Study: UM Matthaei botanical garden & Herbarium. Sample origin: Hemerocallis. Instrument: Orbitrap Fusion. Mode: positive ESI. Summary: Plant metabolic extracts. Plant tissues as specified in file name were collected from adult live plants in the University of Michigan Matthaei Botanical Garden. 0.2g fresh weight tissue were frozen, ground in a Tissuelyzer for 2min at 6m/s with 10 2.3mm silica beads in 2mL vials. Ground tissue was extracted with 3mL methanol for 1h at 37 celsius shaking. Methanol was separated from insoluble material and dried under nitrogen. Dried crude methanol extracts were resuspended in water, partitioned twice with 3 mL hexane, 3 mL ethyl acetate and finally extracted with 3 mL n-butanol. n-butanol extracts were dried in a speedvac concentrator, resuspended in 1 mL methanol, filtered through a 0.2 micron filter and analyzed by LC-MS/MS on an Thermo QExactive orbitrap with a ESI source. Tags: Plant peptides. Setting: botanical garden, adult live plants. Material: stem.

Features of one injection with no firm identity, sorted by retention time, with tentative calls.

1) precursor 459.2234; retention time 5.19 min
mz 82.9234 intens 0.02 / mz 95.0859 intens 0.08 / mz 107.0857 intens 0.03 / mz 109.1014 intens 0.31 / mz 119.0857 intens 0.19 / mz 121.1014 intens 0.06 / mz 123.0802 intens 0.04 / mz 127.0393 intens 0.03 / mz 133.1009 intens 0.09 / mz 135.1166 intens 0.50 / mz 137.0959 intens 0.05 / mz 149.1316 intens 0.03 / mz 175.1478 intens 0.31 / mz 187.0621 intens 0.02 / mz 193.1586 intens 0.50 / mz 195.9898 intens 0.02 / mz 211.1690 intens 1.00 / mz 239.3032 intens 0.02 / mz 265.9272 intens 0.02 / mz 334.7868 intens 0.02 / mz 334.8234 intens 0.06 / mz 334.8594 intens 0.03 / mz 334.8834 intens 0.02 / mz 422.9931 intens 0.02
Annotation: [M+H]+ of C22H34O10; a weak lead is CC1=CC(=O)CC(C)(C)C1CCC(C)OC1OC(COC(=O)CC(=O)O)C(O)C(O)C1O or something close to it. Likely class: Fatty Acyls. (p = 0.69).
Peaks:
  m/z 95.0859 C7H11+
  m/z 109.1014 C8H13+
  m/z 119.0857 C9H11+
  m/z 121.1014 C9H13+
  m/z 133.1009 C10H13+
  m/z 135.1166 C10H15+
  m/z 137.0959 C9H13O+
  m/z 175.1478 C13H19+
  m/z 193.1586 C13H21O+
  m/z 211.1690 C13H23O2+
Chance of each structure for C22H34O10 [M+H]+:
  CC1=CC(=O)CC(C)(C)C1CCC(C)OC1OC(COC(=O)CC(=O)O)C(O)C(O)C1O: 0.69
  something else: 0.31

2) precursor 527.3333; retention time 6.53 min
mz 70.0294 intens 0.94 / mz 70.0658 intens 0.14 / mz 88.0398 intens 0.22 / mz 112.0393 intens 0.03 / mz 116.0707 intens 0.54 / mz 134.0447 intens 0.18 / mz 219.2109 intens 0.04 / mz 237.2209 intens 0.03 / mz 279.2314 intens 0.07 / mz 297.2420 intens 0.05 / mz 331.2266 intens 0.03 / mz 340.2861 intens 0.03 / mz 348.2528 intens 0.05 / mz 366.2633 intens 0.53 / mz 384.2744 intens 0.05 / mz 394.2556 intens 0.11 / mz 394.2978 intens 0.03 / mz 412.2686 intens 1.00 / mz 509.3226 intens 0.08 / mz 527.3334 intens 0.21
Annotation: Tentative formulas, best first: C27H47N2O8+, score 0.63. Top candidate: [M+H]+ of C27H46N2O8. Under C27H47N2O8+: assigned ions: 509.3226 C27H45N2O7+, 412.2686 C22H38NO6+, 384.2744 C21H38NO5+, 366.2633 C21H36NO4+, 348.2528 C21H34NO3+, 297.2420 C18H33O3+, 279.2314 C18H31O2+, 134.0447 C4H8NO4+, 116.0707 C5H10NO2+, 88.0398 C3H6NO2+, 70.0658 C4H8N+, 70.0294 C3H4NO+. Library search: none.

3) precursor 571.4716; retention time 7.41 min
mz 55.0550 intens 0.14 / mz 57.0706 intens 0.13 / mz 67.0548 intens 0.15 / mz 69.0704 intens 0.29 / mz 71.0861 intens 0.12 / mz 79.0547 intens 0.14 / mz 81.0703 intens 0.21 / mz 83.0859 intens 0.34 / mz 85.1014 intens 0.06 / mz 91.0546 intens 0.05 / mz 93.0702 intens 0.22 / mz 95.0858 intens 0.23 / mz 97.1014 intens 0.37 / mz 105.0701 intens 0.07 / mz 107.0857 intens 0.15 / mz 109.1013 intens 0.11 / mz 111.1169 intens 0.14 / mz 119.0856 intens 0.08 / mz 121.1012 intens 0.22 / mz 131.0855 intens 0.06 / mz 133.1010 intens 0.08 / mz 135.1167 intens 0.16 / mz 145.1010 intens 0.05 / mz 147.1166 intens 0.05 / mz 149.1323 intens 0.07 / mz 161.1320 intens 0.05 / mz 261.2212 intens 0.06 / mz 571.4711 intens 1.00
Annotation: Best ion formula, uncertain: C37H63O4+.
Peaks:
  m/z 55.0550 C4H7+
  m/z 57.0706 C4H9+
  m/z 67.0548 C5H7+
  m/z 69.0704 C5H9+
  m/z 71.0861 C5H11+
  m/z 79.0547 C6H7+
  m/z 81.0703 C6H9+
  m/z 83.0859 C6H11+
  m/z 85.1014 C6H13+
  m/z 91.0546 C7H7+
  m/z 93.0702 C7H9+
  m/z 95.0858 C7H11+
  m/z 97.1014 C7H13+
  m/z 105.0701 C8H9+
  m/z 107.0857 C8H11+
  m/z 109.1013 C8H13+
  m/z 111.1169 C8H15+
  m/z 119.0856 C9H11+
  m/z 121.1012 C9H13+
  m/z 131.0855 C10H11+
  m/z 133.1010 C10H13+
  m/z 135.1167 C10H15+
  m/z 145.1010 C11H13+
  m/z 147.1166 C11H15+
  m/z 149.1323 C11H17+
  m/z 161.1320 C12H17+
  m/z 261.2212 C18H29O+
  m/z 571.4711 precursor

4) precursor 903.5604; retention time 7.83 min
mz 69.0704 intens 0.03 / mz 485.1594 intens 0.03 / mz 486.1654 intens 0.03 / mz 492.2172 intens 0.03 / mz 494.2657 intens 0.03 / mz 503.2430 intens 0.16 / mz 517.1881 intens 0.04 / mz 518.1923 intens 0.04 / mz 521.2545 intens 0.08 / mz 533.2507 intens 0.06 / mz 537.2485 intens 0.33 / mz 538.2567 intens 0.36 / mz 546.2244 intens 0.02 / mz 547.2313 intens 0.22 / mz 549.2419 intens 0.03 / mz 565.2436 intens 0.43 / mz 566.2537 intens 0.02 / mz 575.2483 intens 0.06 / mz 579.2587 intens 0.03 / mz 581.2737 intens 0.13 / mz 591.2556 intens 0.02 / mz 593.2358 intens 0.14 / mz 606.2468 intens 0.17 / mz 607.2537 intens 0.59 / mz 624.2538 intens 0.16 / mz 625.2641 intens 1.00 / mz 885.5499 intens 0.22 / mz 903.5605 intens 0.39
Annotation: [M+H]+ of C55H74N4O7; a weak lead is C=Cc1c(C)c2cc3nc(c4c5nc(cc6[nH]c(cc1[nH]2)c(C)c6CC)C(C)=C5C(=O)OC4(O)C(=O)OC)C(CCC(=O)OCC=C(C)CCCC(C)CCCC(C)CCCC(C)C)C3C or something close to it. Likely class: Tetrapyrroles and derivatives. (p = 0.62).
Peaks:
  m/z 517.1881 C31H25N4O4+
  m/z 537.2485 C32H33N4O4+
  m/z 547.2313 C30H33N3O7+•
  m/z 565.2436 C33H33N4O5+
  m/z 575.2483 C31H35N4O7+
  m/z 581.2737 C34H37N4O5+
  m/z 606.2468 C37H36NO7+
  m/z 607.2537 C35H35N4O6+
  m/z 625.2641 C35H37N4O7+
  m/z 885.5499 C55H73N4O6+ loss of H2O
  m/z 903.5605 precursor
Chance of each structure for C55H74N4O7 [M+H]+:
  C=Cc1c(C)c2cc3nc(c4c5nc(cc6[nH]c(cc1[nH]2)c(C)c6CC)C(C)=C5C(=O)OC4(O)C(=O)OC)C(CCC(=O)OCC=C(C)CCCC(C)CCCC(C)CCCC(C)C)C3C: 0.62
  something else: 0.38

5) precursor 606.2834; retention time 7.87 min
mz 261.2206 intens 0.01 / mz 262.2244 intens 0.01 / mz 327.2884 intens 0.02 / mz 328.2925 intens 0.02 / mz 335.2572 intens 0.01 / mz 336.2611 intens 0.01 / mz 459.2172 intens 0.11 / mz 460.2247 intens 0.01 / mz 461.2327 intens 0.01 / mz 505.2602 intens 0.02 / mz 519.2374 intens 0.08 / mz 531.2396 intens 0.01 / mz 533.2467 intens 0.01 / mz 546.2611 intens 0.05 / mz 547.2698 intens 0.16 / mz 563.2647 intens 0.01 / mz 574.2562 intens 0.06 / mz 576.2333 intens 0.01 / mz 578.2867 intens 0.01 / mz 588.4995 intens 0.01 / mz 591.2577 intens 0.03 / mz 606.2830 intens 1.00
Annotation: Mass differences fit CH4O to 574.2562, C2H4O2 to 546.2611. Formula: undetermined. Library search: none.

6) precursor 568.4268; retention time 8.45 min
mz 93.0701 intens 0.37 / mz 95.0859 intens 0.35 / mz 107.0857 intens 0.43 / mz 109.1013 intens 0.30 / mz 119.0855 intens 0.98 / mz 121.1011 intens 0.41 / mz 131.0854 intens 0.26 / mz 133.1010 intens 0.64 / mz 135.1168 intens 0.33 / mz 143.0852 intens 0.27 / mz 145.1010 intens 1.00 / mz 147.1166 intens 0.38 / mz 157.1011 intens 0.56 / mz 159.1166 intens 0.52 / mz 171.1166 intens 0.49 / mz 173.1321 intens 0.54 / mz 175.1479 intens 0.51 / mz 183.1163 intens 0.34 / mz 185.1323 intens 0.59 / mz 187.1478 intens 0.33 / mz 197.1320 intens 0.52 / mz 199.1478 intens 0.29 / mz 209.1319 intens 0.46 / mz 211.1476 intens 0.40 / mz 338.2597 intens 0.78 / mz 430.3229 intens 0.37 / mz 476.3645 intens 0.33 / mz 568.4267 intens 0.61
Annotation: By mass alone: 173.1321 C13H17+, 171.1166 C13H15+, 159.1166 C12H15+, 157.1011 C12H13+, 147.1166 C11H15+, 145.1010 C11H13+, 143.0852 C11H11+, 135.1168 C10H15+, 133.1010 C10H13+, 131.0854 C10H11+, 121.1011 C9H13+, 119.0855 C9H11+, 109.1013 C8H13+, 107.0857 C8H11+, 95.0859 C7H11+, 93.0701 C7H9+. Tentative formulas, best first: C38H54N3O+, score 0.15. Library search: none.
